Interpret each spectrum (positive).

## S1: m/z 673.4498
>30%: 673.4494 [precursor]. 5-30%: 615.4424. <5%: 81.0707, 175.1314, 311.2914, 312.2994, 363.1616 [C14H28NaO9+], 407.1874 [C16H32NaO10+], 408.1848, 616.4482.
Which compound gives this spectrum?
[M+Na]+ of C34H66O11; a weak lead is CCCCCCCCCCCCCCCCCC(=O)OCCOCCOCCOCCOCCOCCOCCOCC(=O)O or something close to it. A better scan would help confirm this. RT 6.3 min.
Structure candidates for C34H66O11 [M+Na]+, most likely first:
0.70 CCCCCCCCCCCCCCCCCC(=O)OCCOCCOCCOCCOCCOCCOCCOCC(=O)O
0.30 none of these

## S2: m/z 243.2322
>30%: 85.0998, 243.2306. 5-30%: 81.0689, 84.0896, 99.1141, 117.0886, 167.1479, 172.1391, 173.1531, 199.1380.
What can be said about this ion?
Ion C15H31O2+, likely [M+H]+ of C15H30O2; structure open. RT 6.2 min.

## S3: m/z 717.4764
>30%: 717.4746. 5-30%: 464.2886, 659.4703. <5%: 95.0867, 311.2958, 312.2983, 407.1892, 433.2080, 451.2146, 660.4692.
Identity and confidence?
Ion formula C36H70NaO12+; adduct and structure open. A better scan would help confirm this. RT 6.3 min.

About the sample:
Organism: Homo sapiens
Mass spectrometer: maXis
Treatment: diet with more than 30 types of plants
Method: maXis QTOF LC-MS
Title: American Gut Project - Subset of High vs Low Plant Eaters - MZmine Processing for FBMN
Keywords: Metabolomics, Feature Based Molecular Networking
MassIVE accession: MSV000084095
